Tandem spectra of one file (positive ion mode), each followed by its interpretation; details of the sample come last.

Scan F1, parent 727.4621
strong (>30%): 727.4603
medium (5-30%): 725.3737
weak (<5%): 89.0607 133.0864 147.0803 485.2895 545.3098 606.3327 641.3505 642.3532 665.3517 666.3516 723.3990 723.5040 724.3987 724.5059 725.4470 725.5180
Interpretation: Ion formula probably C37H68NaO12+. This ion alone may not settle the call. tR 380 s.

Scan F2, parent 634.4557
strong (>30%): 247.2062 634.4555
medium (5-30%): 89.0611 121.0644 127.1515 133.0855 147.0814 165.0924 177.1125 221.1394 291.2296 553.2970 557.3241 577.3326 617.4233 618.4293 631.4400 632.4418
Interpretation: Composition C33H64NO10+; not identified further. tR 380 s.

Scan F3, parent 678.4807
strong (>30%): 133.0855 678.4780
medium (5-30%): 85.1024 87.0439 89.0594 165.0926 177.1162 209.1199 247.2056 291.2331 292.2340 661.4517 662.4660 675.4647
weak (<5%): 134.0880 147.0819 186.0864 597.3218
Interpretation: Composition C35H68NO11+; not identified further. This scan alone may not settle the call. tR 381 s.
Peaks: m/z 678.4780 C35H68NO11+ (precursor); m/z 661.4517 C35H65O11+ loss of NH3; m/z 291.2331 C19H31O2+; m/z 247.2056 C17H27O+; m/z 209.1199 C15H15N+•; m/z 89.0594 C4H9O2+; m/z 87.0439 C4H7O2+

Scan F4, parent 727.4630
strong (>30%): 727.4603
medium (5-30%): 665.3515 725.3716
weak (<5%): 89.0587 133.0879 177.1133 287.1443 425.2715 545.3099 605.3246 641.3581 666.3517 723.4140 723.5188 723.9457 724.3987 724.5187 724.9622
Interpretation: Ion formula probably C37H68NaO12+. This ion alone may not settle the call. tR 381 s.

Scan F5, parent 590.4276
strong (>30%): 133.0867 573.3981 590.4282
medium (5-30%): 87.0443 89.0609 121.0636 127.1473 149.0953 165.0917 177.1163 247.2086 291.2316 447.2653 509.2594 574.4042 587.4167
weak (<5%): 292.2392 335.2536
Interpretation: Composition C31H60NO9+; not identified further. This scan alone may not settle the call. tR 381 s.

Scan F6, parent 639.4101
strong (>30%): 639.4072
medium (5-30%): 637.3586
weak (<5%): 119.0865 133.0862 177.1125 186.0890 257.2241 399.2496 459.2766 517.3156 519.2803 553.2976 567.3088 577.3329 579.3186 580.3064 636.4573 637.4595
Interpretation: Ion formula probably C35H59O10+. This scan alone may not settle the call. tR 382 s.

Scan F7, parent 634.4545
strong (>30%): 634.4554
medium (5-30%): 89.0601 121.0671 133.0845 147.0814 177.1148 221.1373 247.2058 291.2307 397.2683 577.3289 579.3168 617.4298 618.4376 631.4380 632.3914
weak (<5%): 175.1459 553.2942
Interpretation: Composition C33H64NO10+; not identified further. This scan alone may not settle the call. tR 382 s.

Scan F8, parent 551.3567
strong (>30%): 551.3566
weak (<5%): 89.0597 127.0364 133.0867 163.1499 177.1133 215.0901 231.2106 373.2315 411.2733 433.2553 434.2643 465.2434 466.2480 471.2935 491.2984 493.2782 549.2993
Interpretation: Ion formula probably C31H51O8+. This scan alone may not settle the call. tR 382 s.
Peaks: m/z 551.3566 C31H51O8+ (precursor); m/z 493.2782 C27H41O8+ loss of C4H10; m/z 491.2984 C28H43O7+ loss of C3H8O; m/z 471.2935 C25H43O8+ loss of C6H8; m/z 434.2643 C25H38O6+•; m/z 433.2553 C25H37O6+; m/z 411.2733 C23H39O6+; m/z 231.2106 C17H27+; m/z 215.0901 C10H15O5+

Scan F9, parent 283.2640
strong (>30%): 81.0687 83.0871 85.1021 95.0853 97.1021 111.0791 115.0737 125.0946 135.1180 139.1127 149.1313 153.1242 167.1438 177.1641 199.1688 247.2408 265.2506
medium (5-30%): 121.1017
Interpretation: Composition C18H35O2+; not identified further. This scan alone may not settle the call. tR 385 s.

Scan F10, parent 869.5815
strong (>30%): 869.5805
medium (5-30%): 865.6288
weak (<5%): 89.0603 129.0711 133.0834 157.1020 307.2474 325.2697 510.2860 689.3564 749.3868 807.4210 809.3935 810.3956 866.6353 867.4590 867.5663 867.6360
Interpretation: Ion formula probably C42H86NaO16+. This ion alone may not settle the call. tR 387 s.

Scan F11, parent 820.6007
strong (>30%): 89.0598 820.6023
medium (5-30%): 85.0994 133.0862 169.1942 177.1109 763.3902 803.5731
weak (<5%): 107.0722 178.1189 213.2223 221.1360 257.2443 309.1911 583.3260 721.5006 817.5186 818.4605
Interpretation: Tentatively CCCCCCCCCCCCOCCOCCOCCOCCOCCOCCOCCOCCOCCOCCOCCOCCOCCOCCO or a related isomer (C40H82O15, [M+NH4]+). Likely class: Organooxygen compounds. tR 387 s.
Peaks: m/z 820.6023 C40H86NO15+ (precursor); m/z 803.5731 C40H83O15+ loss of NH3; m/z 309.1911 C14H29O7+; m/z 169.1942 C12H25+; m/z 89.0598 C4H9O2+
Chance of each structure for C40H82O15 [M+NH4]+: CCCCCCCCCCCCOCCOCCOCCOCCOCCOCCOCCOCCOCCOCCOCCOCCOCCOCCO 44%; other 56%

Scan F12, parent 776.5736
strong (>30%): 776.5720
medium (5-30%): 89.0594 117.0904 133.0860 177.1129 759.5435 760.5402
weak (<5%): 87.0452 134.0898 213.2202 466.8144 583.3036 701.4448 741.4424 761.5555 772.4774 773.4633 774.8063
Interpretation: Ion formula probably C38H82NO14+. tR 388 s.
Peaks: m/z 776.5720 C38H82NO14+ (precursor); m/z 760.5402 C37H78NO14+ loss of CH4; m/z 759.5435 C38H79O14+ loss of NH3; m/z 213.2202 C14H29O+; m/z 117.0904 C6H13O2+; m/z 89.0594 C4H9O2+

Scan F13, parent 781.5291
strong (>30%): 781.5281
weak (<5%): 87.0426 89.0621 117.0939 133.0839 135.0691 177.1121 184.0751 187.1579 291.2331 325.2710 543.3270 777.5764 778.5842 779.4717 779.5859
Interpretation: Ion formula probably C38H78NaO14+. This ion alone may not settle the call. tR 389 s.

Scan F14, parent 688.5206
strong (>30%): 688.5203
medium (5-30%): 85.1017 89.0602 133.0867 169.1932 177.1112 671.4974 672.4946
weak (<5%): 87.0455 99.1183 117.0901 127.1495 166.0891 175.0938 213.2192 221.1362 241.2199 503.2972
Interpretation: Composition C34H74NO12+; not identified further. This scan alone may not settle the call. tR 390 s.

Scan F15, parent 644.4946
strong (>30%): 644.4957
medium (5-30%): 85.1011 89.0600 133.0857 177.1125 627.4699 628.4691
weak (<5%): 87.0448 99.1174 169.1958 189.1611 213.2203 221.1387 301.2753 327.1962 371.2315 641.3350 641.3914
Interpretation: Tentatively CCCCCCCCCCCCOCCOCCOCCOCCOCCOCCOCCOCCOCCOCCO or a related isomer (C32H66O11, [M+NH4]+). Likely class: Organooxygen compounds. tR 390 s.
Peaks: m/z 644.4957 C32H70NO11+ (precursor); m/z 627.4699 C32H67O11+ loss of NH3; m/z 327.1962 C21H27O3+; m/z 301.2753 C21H35N+•; m/z 221.1387 C10H21O5+; m/z 213.2203 C14H29O+; m/z 169.1958 C12H25+; m/z 99.1174 C7H15+; m/z 89.0600 C4H9O2+; m/z 87.0448 C4H7O2+; m/z 85.1011 C6H13+
Chance of each structure for C32H66O11 [M+NH4]+: CCCCCCCCCCCCOCCOCCOCCOCCOCCOCCOCCOCCOCCOCCO 50%; other 50%

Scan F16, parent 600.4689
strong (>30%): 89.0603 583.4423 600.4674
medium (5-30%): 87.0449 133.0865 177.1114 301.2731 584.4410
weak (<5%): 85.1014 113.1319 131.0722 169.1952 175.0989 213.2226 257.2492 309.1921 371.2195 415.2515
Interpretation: Likely Polidocanol, CCCCCCCCCCCCOCCOCCOCCOCCOCCOCCOCCOCCOCCO or a close isomer (C30H62O10, [M+NH4]+). Likely class: Organooxygen compounds. tR 392 s.
Peaks: m/z 600.4674 C30H66NO10+ (precursor); m/z 583.4423 C30H63O10+ loss of NH3; m/z 415.2515 C18H39O10+; m/z 301.2731 C18H37O3+; m/z 169.1952 C12H25+; m/z 113.1319 C8H17+; m/z 89.0603 C4H9O2+; m/z 85.1014 C6H13+
Chance of each structure for C30H62O10 [M+NH4]+: Polidocanol, CCCCCCCCCCCCOCCOCCOCCOCCOCCOCCOCCOCCOCCO 73%; other 27%

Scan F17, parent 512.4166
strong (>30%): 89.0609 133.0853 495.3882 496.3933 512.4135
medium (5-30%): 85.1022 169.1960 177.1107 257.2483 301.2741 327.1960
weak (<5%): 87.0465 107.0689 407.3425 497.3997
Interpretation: C26H58NO8+; most likely C26H54O8 as [M+NH4]+. No structure assigned. This scan alone may not settle the call. tR 393 s.
Peaks: m/z 512.4135 C26H58NO8+ (precursor); m/z 495.3882 C26H55O8+ loss of NH3; m/z 257.2483 C16H33O2+
Chance of each structure for C26H54O8 [M+NH4]+: Dodecylheptaglycol, CCCCCCCCCCCCOCCOCCOCCOCCOCCOCCOCCO 24%; other 76%

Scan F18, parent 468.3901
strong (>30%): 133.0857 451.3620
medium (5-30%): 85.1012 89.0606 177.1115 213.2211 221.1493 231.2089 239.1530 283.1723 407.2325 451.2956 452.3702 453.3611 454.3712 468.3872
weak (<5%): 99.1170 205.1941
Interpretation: Tentatively Hexaethylene glycol monododecyl ether, CCCCCCCCCCCCOCCOCCOCCOCCOCCOCCO or a related isomer (C24H50O7, [M+NH4]+). Likely class: Organooxygen compounds. tR 395 s.
Peaks: m/z 468.3872 C24H54NO7+ (precursor); m/z 451.3620 C24H51O7+ loss of NH3; m/z 231.2089 C17H27+; m/z 213.2211 C14H29O+; m/z 205.1941 C15H25+; m/z 99.1170 C7H15+; m/z 85.1012 C6H13+
Chance of each structure for C24H50O7 [M+NH4]+: Hexaethylene glycol monododecyl ether, CCCCCCCCCCCCOCCOCCOCCOCCOCCOCCO 66%; other 34%

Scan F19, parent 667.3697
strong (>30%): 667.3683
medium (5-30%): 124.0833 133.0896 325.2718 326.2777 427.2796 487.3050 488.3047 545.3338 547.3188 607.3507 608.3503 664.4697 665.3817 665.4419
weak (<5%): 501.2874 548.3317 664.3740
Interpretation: Losses from the precursor: C6H12O6 to 487.3050. tR 397 s.

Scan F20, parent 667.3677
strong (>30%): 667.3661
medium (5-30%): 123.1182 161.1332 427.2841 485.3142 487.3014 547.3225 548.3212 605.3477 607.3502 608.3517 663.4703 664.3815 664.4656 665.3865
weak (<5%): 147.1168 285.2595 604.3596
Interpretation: Losses from the precursor: C6H12O6 to 487.3014. Fragments with one fitting formula: 147.1168 C11H15+. tR 398 s.

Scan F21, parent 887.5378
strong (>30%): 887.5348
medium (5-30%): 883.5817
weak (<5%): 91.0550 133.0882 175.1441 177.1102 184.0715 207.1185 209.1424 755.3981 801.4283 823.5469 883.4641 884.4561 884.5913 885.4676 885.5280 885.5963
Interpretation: Fragments with one fitting formula: 91.0550 C7H7+. tR 398 s.

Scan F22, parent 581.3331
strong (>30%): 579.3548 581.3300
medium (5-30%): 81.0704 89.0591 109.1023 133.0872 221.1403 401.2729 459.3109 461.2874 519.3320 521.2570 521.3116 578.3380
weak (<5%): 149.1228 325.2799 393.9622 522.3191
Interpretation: Ion formula probably C29H50NaO10+. This scan alone may not settle the call. tR 398 s.

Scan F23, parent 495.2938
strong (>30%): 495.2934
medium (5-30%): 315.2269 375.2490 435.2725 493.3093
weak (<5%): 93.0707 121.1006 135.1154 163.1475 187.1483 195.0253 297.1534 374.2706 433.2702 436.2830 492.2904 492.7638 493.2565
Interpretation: Ion formula probably C25H44NaO8+. This scan alone may not settle the call. tR 399 s.

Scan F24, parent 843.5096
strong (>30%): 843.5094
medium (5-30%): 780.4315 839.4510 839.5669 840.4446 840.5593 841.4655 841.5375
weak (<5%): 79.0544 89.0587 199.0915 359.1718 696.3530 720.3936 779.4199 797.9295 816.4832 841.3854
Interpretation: Fragments with one fitting formula: 89.0587 C4H9O2+, 79.0544 C6H7+. tR 399 s.

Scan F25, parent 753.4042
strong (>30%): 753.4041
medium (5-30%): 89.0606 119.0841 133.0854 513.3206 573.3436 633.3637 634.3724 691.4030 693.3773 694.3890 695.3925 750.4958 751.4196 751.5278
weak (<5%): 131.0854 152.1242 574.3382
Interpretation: Fragments with one fitting formula: 131.0854 C10H11+. tR 399 s.

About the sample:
Sample origin: Homo sapiens
Instrument: maXis impact HD
Preparation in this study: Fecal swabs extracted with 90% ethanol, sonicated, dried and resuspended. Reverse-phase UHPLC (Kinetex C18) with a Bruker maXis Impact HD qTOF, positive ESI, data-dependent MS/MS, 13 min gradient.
Material: stool (fecal swab)
Method: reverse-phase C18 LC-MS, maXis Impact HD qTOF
Extract: 90% ethanol-water
Dataset: American Gut Phase 1 - Metabolomics
